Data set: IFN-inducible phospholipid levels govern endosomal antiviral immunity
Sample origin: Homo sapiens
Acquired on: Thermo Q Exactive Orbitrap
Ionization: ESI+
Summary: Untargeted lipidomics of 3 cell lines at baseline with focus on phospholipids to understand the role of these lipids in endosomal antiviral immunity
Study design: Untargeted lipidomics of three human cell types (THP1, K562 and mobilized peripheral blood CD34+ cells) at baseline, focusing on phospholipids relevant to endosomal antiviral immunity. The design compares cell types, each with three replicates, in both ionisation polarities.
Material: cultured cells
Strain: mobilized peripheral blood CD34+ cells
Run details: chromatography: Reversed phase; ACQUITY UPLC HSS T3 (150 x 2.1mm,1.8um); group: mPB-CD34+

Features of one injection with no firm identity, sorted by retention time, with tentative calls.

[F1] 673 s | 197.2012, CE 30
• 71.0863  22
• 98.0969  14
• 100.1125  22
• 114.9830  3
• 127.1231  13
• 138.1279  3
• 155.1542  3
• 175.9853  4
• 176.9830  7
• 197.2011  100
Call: Ion C12H25N2+, likely [M+H]+ of C12H24N2; structure open.
Fragment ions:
  71.0863 = C5H11+
  98.0969 = C6H12N+ loss of C6H13N
  100.1125 = C6H14N+ loss of C6H11N
  127.1231 = C7H15N2+ loss of C5H10
  138.1279 = C9H16N+ loss of C3H9N
  155.1542 = C9H19N2+ loss of C3H6
  197.2011 = precursor

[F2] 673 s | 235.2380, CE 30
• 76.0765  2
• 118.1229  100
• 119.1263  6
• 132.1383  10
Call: Best ion formula, uncertain: C12H31N2O2+. The call may need more than this one scan.
Fragment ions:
  118.1229 = C6H16NO+
  132.1383 = C7H18NO+

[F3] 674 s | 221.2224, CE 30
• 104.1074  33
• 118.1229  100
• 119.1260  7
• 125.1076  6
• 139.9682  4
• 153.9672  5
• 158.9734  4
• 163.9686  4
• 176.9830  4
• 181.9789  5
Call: Fragments with one fitting formula: 118.1229 C6H16NO+, 104.1074 C5H14NO+.

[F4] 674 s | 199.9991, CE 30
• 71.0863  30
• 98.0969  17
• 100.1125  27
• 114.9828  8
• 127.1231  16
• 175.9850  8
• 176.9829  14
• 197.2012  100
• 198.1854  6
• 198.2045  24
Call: No confident match or formula. The spectrum may be mixed.

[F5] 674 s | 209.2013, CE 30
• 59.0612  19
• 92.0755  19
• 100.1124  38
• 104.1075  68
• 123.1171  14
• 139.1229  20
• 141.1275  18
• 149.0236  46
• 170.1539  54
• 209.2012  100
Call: Best ion formula, uncertain: C13H25N2+. The call may need more than this one scan.

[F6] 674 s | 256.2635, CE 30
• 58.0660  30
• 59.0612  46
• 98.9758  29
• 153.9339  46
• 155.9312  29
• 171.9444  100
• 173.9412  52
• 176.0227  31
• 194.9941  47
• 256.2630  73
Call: Fragments with one fitting formula: 58.0660 C3H8N+.

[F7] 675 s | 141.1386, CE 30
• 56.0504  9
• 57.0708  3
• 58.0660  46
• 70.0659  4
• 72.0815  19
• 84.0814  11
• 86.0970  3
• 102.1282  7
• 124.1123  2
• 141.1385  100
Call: Ion C8H17N2+, likely [M+H]+ of C8H16N2; structure open.
Fragment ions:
  56.0504 = C3H6N+ loss of C5H11N
  57.0708 = C4H9+ loss of C4H8N2
  58.0660 = C3H8N+ loss of C5H9N
  70.0659 = C4H8N+ loss of C4H9N
  72.0815 = C4H10N+ loss of C4H7N
  84.0814 = C5H10N+ loss of C3H7N
  86.0970 = C5H12N+ loss of C3H5N
  102.1282 = C6H16N+ loss of C2HN
  141.1385 = precursor

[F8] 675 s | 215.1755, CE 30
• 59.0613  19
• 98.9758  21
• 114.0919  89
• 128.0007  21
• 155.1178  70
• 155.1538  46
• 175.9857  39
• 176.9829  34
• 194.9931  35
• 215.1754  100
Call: Best ion formula, uncertain: C11H23N2O2+. The call may need more than this one scan.

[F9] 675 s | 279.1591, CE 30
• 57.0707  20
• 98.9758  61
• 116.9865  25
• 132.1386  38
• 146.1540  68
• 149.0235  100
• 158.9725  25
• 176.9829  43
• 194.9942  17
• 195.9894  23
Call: Fragments with one fitting formula: 146.1540 C8H20NO+, 132.1386 C7H18NO+, 57.0707 C4H9+.

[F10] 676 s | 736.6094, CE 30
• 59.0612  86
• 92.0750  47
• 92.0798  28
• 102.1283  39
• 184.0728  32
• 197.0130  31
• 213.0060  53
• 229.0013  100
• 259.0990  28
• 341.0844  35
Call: Fragments with one fitting formula: 102.1283 C6H16N+, 59.0612 C2H7N2+. The spectrum may be mixed.

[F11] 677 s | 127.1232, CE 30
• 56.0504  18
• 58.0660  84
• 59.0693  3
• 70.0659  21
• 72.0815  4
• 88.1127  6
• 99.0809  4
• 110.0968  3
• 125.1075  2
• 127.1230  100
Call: Ion C7H15N2+, likely [M+H]+ of C7H14N2; structure open.
Fragment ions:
  56.0504 = C3H6N+ loss of C4H9N
  58.0660 = C3H8N+ loss of C4H7N
  70.0659 = C4H8N+ loss of C3H7N
  72.0815 = C4H10N+ loss of C3H5N
  88.1127 = C5H14N+ loss of C2HN
  127.1230 = precursor

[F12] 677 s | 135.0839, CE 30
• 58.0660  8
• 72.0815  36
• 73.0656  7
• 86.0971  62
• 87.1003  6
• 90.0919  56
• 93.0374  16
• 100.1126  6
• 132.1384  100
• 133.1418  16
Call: Mass differences fit C3H6 to 93.0374. Fragments with one fitting formula: 73.0656 C4H9O+, 72.0815 C4H10N+.

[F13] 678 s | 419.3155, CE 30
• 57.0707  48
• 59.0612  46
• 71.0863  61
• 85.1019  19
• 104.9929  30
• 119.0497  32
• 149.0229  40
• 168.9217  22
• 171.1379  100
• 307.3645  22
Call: Best ion formula, uncertain: C26H43O4+. The call may need more than this one scan.
Fragment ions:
  57.0707 = C4H9+
  71.0863 = C5H11+
  85.1019 = C6H13+
  119.0497 = C8H7O+
  171.1379 = C10H19O2+
Chance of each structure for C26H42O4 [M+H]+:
  Diisononyl phthalate, CC(C)CCCCCCOC(=O)c1ccccc1C(=O)OCCCCCCC(C)C 18%
  Octyl decyl phthalate, CCCCCCCCCCOC(=O)c1ccccc1C(=O)OCCCCCCCC 10%
  Maxacalcitol, C=C1C(=CC=C2CCCC3(C)C2CCC3C(C)OCCC(C)(C)O)CC(O)CC1O 8%
  Dinonyl phthalate, CCCCCCCCCOC(=O)c1ccccc1C(=O)OCCCCCCCCC 5%
  something else 59%

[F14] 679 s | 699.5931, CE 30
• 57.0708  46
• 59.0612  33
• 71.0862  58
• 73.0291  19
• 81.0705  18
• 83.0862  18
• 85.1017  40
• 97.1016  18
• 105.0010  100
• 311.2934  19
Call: Best ion formula, uncertain: C42H83O5S+. This scan alone may not settle the call.
Fragment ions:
  57.0708 = C4H9+
  71.0862 = C5H11+
  73.0291 = C3H5O2+
  81.0705 = C6H9+
  83.0862 = C6H11+
  85.1017 = C6H13+
  97.1016 = C7H13+
  105.0010 = C3H5O2S+
Chance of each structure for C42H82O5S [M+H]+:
  octadecyl 3-(3-octadecoxy-3-oxopropyl)sulfinylpropanoate, CCCCCCCCCCCCCCCCCCOC(=O)CCS(=O)CCC(=O)OCCCCCCCCCCCCCCCCCC 17%
  something else 83%

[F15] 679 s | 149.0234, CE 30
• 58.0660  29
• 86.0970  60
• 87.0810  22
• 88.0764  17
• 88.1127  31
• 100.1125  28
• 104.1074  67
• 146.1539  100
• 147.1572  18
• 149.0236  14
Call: No annotation.
